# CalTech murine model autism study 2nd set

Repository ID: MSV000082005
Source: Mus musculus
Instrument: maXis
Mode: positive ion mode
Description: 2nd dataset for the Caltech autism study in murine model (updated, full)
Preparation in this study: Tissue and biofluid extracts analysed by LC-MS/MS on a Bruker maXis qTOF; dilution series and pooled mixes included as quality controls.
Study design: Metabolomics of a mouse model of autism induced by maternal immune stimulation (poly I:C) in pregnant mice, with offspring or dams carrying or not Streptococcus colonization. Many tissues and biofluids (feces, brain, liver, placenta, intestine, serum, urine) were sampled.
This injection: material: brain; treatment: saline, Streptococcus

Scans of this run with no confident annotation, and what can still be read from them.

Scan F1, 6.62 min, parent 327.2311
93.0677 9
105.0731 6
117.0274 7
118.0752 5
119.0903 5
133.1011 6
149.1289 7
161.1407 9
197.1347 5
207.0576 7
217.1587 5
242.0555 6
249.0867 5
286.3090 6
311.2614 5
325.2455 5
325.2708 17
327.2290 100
Composition C20H32NaO2+; not identified further. This ion alone may not settle the call.

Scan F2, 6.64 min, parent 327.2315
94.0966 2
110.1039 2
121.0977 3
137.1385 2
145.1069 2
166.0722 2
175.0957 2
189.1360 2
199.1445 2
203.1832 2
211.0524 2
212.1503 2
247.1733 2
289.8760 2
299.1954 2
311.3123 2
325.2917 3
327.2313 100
Composition C20H32NaO2+; not identified further. This ion alone may not settle the call.

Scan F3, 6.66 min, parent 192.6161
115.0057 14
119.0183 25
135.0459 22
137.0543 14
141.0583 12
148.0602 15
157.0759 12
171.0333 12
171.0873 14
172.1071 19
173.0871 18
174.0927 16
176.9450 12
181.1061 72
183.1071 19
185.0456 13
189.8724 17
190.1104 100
Unassigned.

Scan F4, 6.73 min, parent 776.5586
121.1006 10 C9H13+
129.0738 13
138.0560 13 C7H8NO2+
184.0738 52 C5H15NO4P+
204.0888 20
262.2576 17 C18H32N+
274.0928 12
275.0973 9
292.1048 10
294.3257 14
354.2737 14
366.1400 32
385.2750 100
386.2759 23
392.2928 48 C20H43NO4P+
419.2549 13
508.2919 15
776.5574 74 C45H79NO7P+ precursor
Best ion formula, uncertain: C45H79NO7P+.

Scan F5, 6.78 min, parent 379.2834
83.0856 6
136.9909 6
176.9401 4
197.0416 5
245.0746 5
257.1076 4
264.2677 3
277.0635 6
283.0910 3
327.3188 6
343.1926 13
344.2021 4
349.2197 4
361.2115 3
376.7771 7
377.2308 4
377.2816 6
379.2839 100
Composition C21H40NaO4+; not identified further. This ion alone may not settle the call.

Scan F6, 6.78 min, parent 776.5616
111.1206 9
131.0874 11 C10H11+
135.1134 18
157.1021 9 C12H13+
177.1646 10 C13H21+
184.0765 100
185.0759 15
189.1677 12
294.3228 17
307.3014 11 C21H39O+
354.2840 13 C24H36NO+
385.2370 16
385.2730 78
386.2751 21
392.2881 30
635.5335 20
636.5416 11
776.5597 91 C45H79NO7P+ precursor
Best ion formula, uncertain: C45H79NO7P+.

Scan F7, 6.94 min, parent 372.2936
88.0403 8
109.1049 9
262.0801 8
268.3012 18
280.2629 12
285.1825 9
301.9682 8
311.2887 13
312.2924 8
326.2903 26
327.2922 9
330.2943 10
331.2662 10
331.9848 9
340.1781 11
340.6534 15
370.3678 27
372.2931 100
Neutral losses: CH2O2 to 326.2903. Fragments with one fitting formula: 88.0403 C3H6NO2+.

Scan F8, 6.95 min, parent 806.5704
102.0106 2
125.0024 6 C2H6O4P+
146.9848 6 C4H4O4P+
171.1256 3
184.0753 100
185.0773 5
187.0556 3
258.1175 2
264.2709 3
326.1640 2
605.5452 3
621.4758 4
622.4940 4
688.4364 2
745.4859 5
803.5591 2
804.5621 11
806.5776 25 C46H81NO8P+ precursor
Ion C46H81NO8P+, likely [M+H]+ of C46H80NO8P; structure open.

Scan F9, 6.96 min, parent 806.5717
146.9848 4 C4H4O4P+
165.0004 2
184.0752 100
185.0736 6
599.5118 3
621.4769 4
622.4926 2
625.5231 3
626.5162 3
745.4856 3
746.5001 3
804.5598 6
806.5655 27 C46H81NO8P+ precursor
Ion C46H81NO8P+, likely [M+H]+ of C46H80NO8P; structure open.

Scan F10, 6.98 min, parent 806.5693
86.0946 4
125.0014 3
145.1070 2
146.9830 3
184.0738 100 C5H15NO4P+
185.0781 6
377.3056 3
477.2592 2
556.2456 3
621.4881 5
623.5130 4
625.5217 6
658.8813 3
746.5130 2
802.5518 3
804.4755 3
804.5565 12
806.5643 36
Ion C46H81NO8P+, likely [M+H]+ of C46H80NO8P; structure open. A better scan would help confirm this.

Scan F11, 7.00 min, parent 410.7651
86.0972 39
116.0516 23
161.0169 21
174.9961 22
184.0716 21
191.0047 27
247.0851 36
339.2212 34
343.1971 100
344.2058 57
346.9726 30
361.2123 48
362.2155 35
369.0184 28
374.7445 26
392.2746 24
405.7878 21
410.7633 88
Neutral losses: 2 H2O to 374.7445. Fragments with one fitting formula: 86.0972 C5H12N+.

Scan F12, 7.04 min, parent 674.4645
149.0579 13
163.1153 13
219.1763 28 C15H23O+ (piece *Cc1cc(C(C)(C)C)c(O)c(C(C)(C)C)c1)
267.1252 92 C14H19O5+
323.1870 100 C18H27O5+
353.1609 17 C18H25O7+
415.1766 30
433.1860 32 C23H29O8+
471.2357 23
489.2502 27 C27H37O8+
527.2954 22
528.3170 14
545.3113 75 C31H45O8+
546.3159 22
601.3759 45 C35H53O8+
602.3778 20
657.4387 16 C39H61O8+
674.4619 33 C39H64NO8+ precursor
[M+NH4]+ of C39H60O8, probably CC(C)(C)c1cc(CCC(=O)OCC(CO)(CO)COC(=O)CCc2cc(C(C)(C)C)c(O)c(C(C)(C)C)c2)cc(C(C)(C)C)c1O.
Structure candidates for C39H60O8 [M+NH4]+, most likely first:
- CC(C)(C)c1cc(CCC(=O)OCC(CO)(CO)COC(=O)CCc2cc(C(C)(C)C)c(O)c(C(C)(C)C)c2)cc(C(C)(C)C)c1O (70%)
- not listed (30%)

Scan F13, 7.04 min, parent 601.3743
149.0626 18
163.1146 39 C11H15O+
219.1794 11
220.1785 10
267.1256 78 C14H19O5+
268.1350 13
323.1866 100 C18H27O5+
324.1867 22
415.1773 17 C23H27O7+
416.1815 11
433.1833 26
434.1949 11
435.1794 10
471.2358 16 C27H35O7+
489.2455 44
490.2516 13
527.3062 25 C31H43O7+
545.3102 36 C31H45O8+
Best ion formula, uncertain: C35H53O8+.
Structure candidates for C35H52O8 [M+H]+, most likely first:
- CC(C)(C)c1cc(CCC(=O)OCC(CO)(CO)COC(=O)CCc2cc(C(C)(C)C)c(O)c(C(C)(C)C)c2)ccc1O (in silico) (13%)
- not listed (87%)

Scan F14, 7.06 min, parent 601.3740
147.0832 27 C10H11O+
163.1150 100
267.1247 73 C14H19O5+
268.1309 26
309.1380 15 C16H21O6+
323.1845 82
324.1924 31
415.1714 45
433.1905 33 C23H29O8+
434.1991 18
471.2558 13
489.2479 75 C27H37O8+
490.2597 23
525.9421 14
527.2967 35
545.3085 16 C31H45O8+
546.3117 16
598.4648 16
Ion C35H53O8+, likely [M+H]+ of C35H52O8; structure open. A better scan would help confirm this.

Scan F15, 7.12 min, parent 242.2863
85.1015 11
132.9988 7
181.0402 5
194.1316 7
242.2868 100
Composition C16H36N+; not identified further.

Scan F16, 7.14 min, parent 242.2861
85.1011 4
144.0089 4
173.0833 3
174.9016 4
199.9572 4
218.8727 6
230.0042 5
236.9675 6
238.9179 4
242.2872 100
Best ion formula, uncertain: C16H36N+.

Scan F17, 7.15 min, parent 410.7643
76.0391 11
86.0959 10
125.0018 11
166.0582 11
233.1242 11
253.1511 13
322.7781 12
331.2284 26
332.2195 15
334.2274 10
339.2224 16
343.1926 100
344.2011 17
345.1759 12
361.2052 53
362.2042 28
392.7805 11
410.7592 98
Fragments with one fitting formula: 86.0959 C5H12N+, 76.0391 C2H6NO2+.

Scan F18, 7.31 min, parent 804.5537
86.0957 5 C5H12N+
146.9854 11 C4H4O4P+
184.0743 100 C5H15NO4P+
313.2705 8
314.2830 4
441.2454 4
478.3244 4
489.2493 4
526.3232 4
599.5034 9
600.4971 4
621.4831 26
622.4835 14
623.5041 5
745.4695 16
746.4758 9 C42H69NO8P+
747.4962 5 C43H72O8P+
804.5529 68 C46H79NO8P+ precursor
A weak lead: PC 38:7, C46H78NO8P, [M+H]+. A better scan would help confirm this.

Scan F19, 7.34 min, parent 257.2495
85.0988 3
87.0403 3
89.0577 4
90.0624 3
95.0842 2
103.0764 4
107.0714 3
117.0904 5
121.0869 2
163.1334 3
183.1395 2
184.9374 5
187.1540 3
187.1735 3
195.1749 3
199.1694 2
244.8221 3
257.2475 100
Best ion formula, uncertain: C16H33O2+.

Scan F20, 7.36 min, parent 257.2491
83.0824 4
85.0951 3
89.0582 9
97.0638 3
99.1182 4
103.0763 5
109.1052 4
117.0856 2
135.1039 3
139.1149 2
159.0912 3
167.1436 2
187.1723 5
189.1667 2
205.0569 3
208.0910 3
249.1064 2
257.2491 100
Best ion formula, uncertain: C16H33O2+.

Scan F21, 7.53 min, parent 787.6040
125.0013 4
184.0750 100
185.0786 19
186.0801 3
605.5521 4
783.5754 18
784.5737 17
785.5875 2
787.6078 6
Composition C44H85NO8P+; not identified further. The selected precursor is its M+1 isotope peak.

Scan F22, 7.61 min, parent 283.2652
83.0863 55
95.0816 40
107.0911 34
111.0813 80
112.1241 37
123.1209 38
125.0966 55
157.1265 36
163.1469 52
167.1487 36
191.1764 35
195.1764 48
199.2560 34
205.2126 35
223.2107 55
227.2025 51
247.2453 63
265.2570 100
Composition C18H35O2+; not identified further.

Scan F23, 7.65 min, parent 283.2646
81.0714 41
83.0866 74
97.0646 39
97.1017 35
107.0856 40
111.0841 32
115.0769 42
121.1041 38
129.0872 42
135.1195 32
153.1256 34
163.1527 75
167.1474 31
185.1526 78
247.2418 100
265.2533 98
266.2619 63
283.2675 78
Composition C18H35O2+; not identified further.

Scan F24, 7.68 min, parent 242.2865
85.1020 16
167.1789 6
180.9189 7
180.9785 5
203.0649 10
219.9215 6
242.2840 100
Best ion formula, uncertain: C16H36N+.

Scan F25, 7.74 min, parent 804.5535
86.0964 4
125.0008 6 C2H6O4P+
146.9812 6
184.0752 100
185.0791 5
385.2802 3
526.3279 3
599.5074 3
621.4789 15
622.4977 5
623.5085 4
625.5204 2
679.2499 3
745.4781 8 C43H70O8P+
746.4716 3
747.4842 2
801.9691 3
804.5492 39
Likely the lipid PC 38:7 (C46H78NO8P, [M+H]+).
